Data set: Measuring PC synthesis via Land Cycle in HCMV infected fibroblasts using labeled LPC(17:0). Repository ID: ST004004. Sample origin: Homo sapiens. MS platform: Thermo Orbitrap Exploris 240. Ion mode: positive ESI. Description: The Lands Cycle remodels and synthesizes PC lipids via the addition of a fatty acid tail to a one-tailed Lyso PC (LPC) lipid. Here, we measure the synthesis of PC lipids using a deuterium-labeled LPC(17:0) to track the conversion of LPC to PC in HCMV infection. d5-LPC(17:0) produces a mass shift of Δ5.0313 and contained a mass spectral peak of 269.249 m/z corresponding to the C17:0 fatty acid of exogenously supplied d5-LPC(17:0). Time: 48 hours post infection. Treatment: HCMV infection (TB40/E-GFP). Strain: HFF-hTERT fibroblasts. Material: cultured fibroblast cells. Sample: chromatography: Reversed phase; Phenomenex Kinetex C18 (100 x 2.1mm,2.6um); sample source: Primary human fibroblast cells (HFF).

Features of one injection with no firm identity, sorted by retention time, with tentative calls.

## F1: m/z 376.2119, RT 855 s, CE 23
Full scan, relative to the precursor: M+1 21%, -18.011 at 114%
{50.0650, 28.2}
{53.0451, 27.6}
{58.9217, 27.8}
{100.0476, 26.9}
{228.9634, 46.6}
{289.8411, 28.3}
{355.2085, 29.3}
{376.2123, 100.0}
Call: Tentative composition C21H30NO5+. This scan alone may not settle the call. Much of the strong signal is not assigned to this ion.

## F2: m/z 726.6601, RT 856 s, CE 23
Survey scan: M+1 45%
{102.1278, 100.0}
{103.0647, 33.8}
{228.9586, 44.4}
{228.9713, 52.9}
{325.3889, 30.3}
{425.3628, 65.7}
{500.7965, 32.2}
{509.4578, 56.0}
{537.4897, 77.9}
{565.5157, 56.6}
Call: The ion is C44H88NO6+. This scan alone may not settle the call.

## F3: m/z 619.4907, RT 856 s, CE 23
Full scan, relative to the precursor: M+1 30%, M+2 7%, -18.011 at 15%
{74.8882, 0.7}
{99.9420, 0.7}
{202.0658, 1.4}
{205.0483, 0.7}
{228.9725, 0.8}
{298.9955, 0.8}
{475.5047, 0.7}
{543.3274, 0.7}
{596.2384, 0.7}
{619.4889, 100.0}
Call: The ion is C36H68NaO6+. Another ion of the same compound would help confirm this.

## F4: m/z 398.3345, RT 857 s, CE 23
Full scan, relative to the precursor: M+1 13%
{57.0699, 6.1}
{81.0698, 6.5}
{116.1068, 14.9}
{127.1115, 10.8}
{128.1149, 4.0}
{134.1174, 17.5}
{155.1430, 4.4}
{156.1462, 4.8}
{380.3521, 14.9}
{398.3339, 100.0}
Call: The ion is C24H45O4+. What was isolated is the M+1 isotope of that ion.

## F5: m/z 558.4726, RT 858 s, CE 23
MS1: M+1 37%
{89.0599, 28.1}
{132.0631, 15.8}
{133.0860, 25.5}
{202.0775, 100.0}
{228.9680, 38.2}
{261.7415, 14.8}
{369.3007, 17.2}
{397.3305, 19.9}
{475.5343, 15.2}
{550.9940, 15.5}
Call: The ion is C32H64NO6+. This scan alone may not settle the call.

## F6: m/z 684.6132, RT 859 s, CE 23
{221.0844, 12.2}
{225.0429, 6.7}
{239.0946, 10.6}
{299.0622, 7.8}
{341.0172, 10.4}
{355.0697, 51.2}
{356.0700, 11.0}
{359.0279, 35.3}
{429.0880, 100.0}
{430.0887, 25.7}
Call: Likely siloxane background ion. The spectrum may be mixed.

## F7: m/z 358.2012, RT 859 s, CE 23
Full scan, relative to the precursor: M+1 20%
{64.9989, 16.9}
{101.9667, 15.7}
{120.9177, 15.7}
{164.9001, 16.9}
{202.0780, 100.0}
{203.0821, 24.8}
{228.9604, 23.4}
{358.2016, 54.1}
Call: Tentative composition C21H28NO4+. This scan alone may not settle the call.

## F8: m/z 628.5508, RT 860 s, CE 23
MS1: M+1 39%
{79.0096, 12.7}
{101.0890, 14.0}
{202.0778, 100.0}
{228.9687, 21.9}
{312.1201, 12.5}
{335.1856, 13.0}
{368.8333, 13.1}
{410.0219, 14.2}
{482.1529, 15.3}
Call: Tentative composition C37H74NO6+. This scan alone may not settle the call.

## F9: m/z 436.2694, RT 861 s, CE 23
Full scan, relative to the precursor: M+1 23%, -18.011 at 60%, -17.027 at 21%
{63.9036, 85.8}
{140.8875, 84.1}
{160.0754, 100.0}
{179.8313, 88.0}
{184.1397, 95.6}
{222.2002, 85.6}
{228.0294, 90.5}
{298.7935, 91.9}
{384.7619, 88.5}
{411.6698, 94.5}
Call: Tentative composition C24H38NO6+. This scan alone may not settle the call. Much of the strong signal is not assigned to this ion.

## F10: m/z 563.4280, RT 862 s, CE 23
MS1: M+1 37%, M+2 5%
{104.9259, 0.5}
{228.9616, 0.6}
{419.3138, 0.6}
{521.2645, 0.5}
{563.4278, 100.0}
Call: Tentative composition C32H60NaO6+.

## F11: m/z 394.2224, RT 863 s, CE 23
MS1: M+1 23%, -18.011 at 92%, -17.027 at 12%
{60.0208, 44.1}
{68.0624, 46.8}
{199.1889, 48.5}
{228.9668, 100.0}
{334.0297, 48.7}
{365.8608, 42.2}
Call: Tentative composition C21H32NO6+. This scan alone may not settle the call.

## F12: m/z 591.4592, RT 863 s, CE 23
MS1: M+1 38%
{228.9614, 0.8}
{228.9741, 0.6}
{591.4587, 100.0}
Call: Tentative composition C34H64NaO6+. This scan alone may not settle the call.

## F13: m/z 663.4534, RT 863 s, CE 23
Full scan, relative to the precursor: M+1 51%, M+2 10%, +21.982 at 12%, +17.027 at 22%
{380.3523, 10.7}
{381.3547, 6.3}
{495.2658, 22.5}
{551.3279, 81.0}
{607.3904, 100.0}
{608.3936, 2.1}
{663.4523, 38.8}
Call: [M+H]+ of C42H63O4P, probably Tris(2,4-di-tert-butylphenyl)phosphate, CC(C)(C)c1ccc(OP(=O)(Oc2ccc(C(C)(C)C)cc2C(C)(C)C)Oc2ccc(C(C)(C)C)cc2C(C)(C)C)c(C(C)(C)C)c1.
Candidates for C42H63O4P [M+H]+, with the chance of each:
- Tris(2,4-di-tert-butylphenyl)phosphate, CC(C)(C)c1ccc(OP(=O)(Oc2ccc(C(C)(C)C)cc2C(C)(C)C)Oc2ccc(C(C)(C)C)cc2C(C)(C)C)c(C(C)(C)C)c1 (0.78)
- none of these (0.22)
Peak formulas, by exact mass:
- 663.4523: C42H64O4P+ precursor
- 607.3904: C38H56O4P+ (C4H8 lost)
- 551.3279: C34H48O4P+ (C8H16 lost)
- 495.2658: C30H40O4P+ (C12H24 lost)

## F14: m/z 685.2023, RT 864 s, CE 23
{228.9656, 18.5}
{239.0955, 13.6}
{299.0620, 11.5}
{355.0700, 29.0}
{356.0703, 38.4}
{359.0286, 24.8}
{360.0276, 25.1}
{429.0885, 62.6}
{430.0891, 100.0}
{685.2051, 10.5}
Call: Likely siloxane background ion. The spectrum may be mixed.

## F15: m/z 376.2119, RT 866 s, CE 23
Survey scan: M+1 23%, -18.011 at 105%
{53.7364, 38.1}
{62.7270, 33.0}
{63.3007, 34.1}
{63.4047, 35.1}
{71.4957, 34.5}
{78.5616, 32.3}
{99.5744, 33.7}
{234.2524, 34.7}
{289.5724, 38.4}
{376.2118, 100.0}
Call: Tentative composition C21H30NO5+. This scan alone may not settle the call. Much of the strong signal is not assigned to this ion.

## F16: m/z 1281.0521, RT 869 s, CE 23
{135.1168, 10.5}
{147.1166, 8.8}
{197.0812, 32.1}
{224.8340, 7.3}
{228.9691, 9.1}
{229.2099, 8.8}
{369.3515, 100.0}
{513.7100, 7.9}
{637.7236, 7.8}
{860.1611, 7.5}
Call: Not annotated.

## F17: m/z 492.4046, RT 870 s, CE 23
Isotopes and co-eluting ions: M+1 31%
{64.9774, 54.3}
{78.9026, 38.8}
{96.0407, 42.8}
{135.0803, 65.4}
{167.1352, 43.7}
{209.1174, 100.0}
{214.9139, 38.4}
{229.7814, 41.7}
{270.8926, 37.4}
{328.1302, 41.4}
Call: Tentative composition C30H54NO4+. Much of the strong signal is not assigned to this ion.

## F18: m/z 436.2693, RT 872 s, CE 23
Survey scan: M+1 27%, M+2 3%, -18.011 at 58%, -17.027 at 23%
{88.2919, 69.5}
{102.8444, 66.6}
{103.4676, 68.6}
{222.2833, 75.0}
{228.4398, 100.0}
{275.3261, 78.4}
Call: Tentative composition C24H38NO6+. This scan alone may not settle the call. Much of the strong signal is not assigned to this ion.

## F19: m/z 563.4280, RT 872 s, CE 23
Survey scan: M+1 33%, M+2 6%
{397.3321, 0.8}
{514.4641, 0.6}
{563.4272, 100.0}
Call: Tentative composition C32H60NaO6+.
Peak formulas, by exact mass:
- 563.4272: C32H60NaO6+ precursor
- 397.3321: C24H45O4+ (C8H15NaO2 lost)

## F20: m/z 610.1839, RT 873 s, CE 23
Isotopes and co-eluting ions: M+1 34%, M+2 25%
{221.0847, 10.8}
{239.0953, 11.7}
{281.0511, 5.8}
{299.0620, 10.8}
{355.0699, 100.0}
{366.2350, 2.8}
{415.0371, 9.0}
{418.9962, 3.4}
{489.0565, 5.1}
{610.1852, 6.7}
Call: Likely siloxane background ion.

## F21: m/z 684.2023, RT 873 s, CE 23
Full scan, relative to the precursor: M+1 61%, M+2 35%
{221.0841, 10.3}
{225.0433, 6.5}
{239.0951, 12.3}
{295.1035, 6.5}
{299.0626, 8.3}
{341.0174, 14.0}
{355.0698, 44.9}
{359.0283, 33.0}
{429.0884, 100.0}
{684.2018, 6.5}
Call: Likely siloxane background ion.

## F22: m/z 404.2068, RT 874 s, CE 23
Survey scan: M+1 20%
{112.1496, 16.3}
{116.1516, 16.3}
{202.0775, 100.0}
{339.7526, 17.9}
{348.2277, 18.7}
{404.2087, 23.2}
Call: Tentative composition C22H30NO6+. This scan alone may not settle the call.
Peak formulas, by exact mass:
- 404.2087: C22H30NO6+ precursor
- 202.0775: C16H10+•

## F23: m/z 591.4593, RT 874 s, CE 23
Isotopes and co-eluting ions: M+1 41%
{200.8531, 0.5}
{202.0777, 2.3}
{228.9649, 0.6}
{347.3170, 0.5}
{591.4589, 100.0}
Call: Tentative composition C34H64NaO6+. This scan alone may not settle the call.

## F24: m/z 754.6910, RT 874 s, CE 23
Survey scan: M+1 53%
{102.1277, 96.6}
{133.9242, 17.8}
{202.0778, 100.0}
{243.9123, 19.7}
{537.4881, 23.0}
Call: The ion is C46H92NO6+.

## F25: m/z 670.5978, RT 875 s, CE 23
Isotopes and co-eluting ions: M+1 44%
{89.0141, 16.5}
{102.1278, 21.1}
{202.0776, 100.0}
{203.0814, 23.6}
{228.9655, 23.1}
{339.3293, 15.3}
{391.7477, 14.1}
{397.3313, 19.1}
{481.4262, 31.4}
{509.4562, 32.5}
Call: The ion is C40H80NO6+. This scan alone may not settle the call.

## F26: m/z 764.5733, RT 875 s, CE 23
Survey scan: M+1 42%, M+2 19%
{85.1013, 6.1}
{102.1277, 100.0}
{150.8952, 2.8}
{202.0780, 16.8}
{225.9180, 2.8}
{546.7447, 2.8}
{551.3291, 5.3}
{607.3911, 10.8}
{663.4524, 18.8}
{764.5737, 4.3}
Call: No confident match or formula.

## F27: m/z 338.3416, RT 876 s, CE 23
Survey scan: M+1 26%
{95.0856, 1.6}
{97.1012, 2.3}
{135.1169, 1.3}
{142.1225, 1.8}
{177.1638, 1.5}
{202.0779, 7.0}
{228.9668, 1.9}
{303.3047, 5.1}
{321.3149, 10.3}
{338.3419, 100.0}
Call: A weak lead: FA 22:1 amide, C22H43NO, [M+H]+.
Peak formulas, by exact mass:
- 338.3419: C22H44NO+ precursor
- 321.3149: C22H41O+ (NH3 lost)
- 303.3047: C22H39+ (H2O + NH3 lost)
- 177.1638: C13H21+ (C9H23NO lost)
- 142.1225: C8H16NO+ (C14H28 lost)
- 135.1169: C10H15+
- 97.1012: C7H13+
- 95.0856: C7H11+

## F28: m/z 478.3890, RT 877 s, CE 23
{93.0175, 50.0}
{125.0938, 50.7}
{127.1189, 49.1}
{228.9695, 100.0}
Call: Tentative composition C29H52NO4+. Much of the strong signal is not assigned to this ion. The spectrum may be mixed.

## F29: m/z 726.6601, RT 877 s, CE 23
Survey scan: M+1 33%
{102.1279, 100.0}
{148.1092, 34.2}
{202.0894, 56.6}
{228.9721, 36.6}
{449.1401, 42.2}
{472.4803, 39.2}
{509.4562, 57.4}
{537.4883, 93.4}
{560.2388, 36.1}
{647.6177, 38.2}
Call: Tentative composition C44H88NO6+.

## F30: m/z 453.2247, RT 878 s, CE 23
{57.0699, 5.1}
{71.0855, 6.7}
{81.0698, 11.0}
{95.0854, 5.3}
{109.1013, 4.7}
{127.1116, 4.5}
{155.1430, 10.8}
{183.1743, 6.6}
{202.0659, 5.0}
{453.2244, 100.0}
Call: Tentative formulas, best first: C25H34NaO6+ 0.20. The spectrum may be mixed.

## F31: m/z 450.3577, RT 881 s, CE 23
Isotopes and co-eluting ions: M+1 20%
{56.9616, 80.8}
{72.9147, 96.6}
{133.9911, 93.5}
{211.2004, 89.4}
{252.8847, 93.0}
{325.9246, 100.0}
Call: Tentative composition C27H48NO4+. Much of the strong signal is not assigned to this ion.

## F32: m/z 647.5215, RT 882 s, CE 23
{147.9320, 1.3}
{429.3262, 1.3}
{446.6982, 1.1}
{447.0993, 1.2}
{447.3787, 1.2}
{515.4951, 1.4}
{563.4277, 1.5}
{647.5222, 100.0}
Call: The ion is C38H72NaO6+. Another ion of the same compound would help confirm this. The spectrum may be mixed.

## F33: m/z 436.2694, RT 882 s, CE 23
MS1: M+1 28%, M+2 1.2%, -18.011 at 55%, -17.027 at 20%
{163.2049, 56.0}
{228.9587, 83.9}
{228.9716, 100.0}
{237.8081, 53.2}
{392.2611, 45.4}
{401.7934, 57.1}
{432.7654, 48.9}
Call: Tentative composition C24H38NO6+. This scan alone may not settle the call. Much of the strong signal is not assigned to this ion.

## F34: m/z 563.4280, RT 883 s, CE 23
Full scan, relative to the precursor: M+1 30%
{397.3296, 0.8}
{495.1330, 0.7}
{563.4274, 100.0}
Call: Tentative composition C32H60NaO6+.
Peak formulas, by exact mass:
- 563.4274: C32H60NaO6+ precursor
- 397.3296: C22H46NaO4+ (C10H14O2 lost)
